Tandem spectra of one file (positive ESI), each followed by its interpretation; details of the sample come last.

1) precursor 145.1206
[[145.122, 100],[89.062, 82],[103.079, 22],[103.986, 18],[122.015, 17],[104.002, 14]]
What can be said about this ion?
Ion C8H17O2+, likely [M+H]+ of C8H16O2; structure open. Estimated probability 0.85. Retention 4.6 min.
Ranked candidates for C8H16O2 [M+H]+: octanoate, CCCCCCCC(=O)O, p=0.40 | Isobutyl isobutyrate, CC(C)COC(=O)C(C)C, p=0.05 | Butyl butyrate, CCCCOC(=O)CCC, p=0.04 | Butyl isobutyrate, CCCCOC(=O)C(C)C, p=0.04 | Methyl heptanoate, CCCCCCC(=O)OC, p=0.03 | none of these, p=0.44

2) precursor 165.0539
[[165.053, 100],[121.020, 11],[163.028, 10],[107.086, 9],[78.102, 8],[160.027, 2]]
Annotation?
Tentative composition C9H9O3+. Retention 4.6 min.

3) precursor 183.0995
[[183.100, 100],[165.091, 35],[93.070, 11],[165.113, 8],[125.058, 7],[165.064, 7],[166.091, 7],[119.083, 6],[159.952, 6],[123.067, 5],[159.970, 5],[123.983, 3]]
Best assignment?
Tentative composition C10H15O3+. Estimated probability 0.60. Retention 4.6 min.
Peak formulas, by exact mass: 183.100 precursor | 165.091 C10H13O2+ (loss of H2O) | 125.058 C7H9O2+ (loss of C3H6O) | 93.070 C7H9+ (loss of C3H6O3)

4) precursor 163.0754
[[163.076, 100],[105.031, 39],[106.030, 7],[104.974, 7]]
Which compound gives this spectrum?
Tentative composition C10H11O2+. Retention 4.7 min.

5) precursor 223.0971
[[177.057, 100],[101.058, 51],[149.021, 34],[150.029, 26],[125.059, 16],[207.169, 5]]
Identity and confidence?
The ion is C12H15O4+. This scan alone may not settle the call. Retention 4.7 min.

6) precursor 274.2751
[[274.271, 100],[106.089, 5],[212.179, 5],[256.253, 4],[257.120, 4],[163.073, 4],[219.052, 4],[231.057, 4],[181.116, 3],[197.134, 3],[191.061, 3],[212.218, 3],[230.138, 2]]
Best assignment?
The ion is C16H36NO2+. This scan alone may not settle the call. Retention 4.7 min.

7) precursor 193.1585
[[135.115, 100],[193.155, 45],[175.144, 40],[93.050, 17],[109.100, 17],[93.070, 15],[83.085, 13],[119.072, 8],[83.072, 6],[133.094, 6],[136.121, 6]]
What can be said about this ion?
The ion is C13H21O+. This scan alone may not settle the call. Retention 4.7 min.

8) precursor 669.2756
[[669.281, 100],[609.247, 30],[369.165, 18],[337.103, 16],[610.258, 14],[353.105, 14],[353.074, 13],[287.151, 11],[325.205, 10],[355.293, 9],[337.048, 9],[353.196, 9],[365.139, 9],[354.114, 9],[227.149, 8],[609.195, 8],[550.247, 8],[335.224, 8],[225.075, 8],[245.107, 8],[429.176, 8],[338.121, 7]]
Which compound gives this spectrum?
Candidate ion formulas, none certain: C36H40F3N2O7+ (score 0.76, explains 100%). If right, neutral C36H39F3N2O7, [M+H]+. Retention 4.7 min.

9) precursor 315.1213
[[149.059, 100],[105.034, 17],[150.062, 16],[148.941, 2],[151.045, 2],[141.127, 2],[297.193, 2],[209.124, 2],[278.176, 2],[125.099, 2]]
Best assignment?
Likely Diethylene glycol dibenzoate, O=C(OCCOCCOC(=O)c1ccccc1)c1ccccc1 (C18H18O5, [M+H]+). This scan alone may not settle the call. Estimated probability 0.86. Retention 4.8 min.
Ranked candidates for C18H18O5 [M+H]+: Diethylene glycol dibenzoate, O=C(OCCOCCOC(=O)c1ccccc1)c1ccccc1, p=0.86 | none of these, p=0.14
Peak formulas, by exact mass: 149.059 C9H9O2+ (*CCOC(=O)c1ccccc1) | 105.034 C7H5O+ benzoyl

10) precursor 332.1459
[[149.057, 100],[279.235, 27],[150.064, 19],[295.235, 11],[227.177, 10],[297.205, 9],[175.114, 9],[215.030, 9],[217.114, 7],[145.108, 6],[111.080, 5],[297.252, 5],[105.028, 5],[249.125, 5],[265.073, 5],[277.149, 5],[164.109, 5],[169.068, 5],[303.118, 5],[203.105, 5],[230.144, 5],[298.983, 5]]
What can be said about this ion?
Tentative composition C18H22NO5+. This scan alone may not settle the call. Much of the strong signal is not assigned to this ion. Retention 4.8 min.

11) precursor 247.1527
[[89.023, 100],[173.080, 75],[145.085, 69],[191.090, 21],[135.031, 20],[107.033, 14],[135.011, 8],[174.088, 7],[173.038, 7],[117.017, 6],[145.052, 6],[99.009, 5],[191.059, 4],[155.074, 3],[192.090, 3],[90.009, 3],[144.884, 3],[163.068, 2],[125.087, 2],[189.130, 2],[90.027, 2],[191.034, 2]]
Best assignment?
Likely dibutyl (s)-malate, CCCCOC(=O)CC(O)C(=O)OCCCC (C12H22O5, [M+H]+). Estimated probability 0.73. Retention 4.8 min.
Ranked candidates for C12H22O5 [M+H]+: dibutyl (s)-malate, CCCCOC(=O)CC(O)C(=O)OCCCC, p=0.73 | none of these, p=0.27
Peak formulas, by exact mass: 191.090 C8H15O5+ (loss of C4H8) | 173.080 C8H13O4+ (loss of C4H10O) | 145.085 C7H13O3+ | 117.017 C4H5O4+ | 107.033 C3H7O4+ | 99.009 C4H3O3+ | 89.023 C3H5O3+

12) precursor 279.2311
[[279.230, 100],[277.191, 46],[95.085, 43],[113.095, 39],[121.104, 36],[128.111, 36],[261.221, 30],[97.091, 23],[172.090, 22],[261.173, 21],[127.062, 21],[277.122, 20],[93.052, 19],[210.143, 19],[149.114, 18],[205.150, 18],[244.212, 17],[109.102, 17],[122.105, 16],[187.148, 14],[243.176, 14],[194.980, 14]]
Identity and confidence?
Tentative composition C18H31O2+. Much of the strong signal is not assigned to this ion. Retention 4.9 min.

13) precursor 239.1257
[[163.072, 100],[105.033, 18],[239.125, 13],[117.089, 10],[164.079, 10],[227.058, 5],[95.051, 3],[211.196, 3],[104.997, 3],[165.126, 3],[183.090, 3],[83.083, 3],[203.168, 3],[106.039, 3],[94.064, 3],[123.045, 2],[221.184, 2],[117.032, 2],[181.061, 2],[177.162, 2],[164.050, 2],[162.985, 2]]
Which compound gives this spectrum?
The ion is C13H19O4+. This scan alone may not settle the call. Much of the strong signal is not assigned to this ion. Retention 4.9 min.

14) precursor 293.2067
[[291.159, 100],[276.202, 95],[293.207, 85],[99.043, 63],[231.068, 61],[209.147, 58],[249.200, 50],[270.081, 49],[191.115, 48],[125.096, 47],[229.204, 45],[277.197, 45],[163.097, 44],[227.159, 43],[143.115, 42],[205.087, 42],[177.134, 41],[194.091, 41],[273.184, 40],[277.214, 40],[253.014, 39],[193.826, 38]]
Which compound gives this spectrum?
Tentative composition C18H29O3+. This scan alone may not settle the call. Much of the strong signal is not assigned to this ion. Retention 4.9 min.

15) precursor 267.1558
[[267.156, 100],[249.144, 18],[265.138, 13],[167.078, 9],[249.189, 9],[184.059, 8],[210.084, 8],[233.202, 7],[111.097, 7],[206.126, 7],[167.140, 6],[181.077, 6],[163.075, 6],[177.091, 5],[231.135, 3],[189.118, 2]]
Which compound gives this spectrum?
Tentative composition C15H23O4+. This scan alone may not settle the call. Retention 4.9 min.

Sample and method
Species: Homo sapiens
Instrument: maXis
Extract: 80% methanol
Treatment: decomposition of donor body outdoors
Clinical group: deceased
Method: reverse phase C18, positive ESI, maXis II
Material: skin swab
Study: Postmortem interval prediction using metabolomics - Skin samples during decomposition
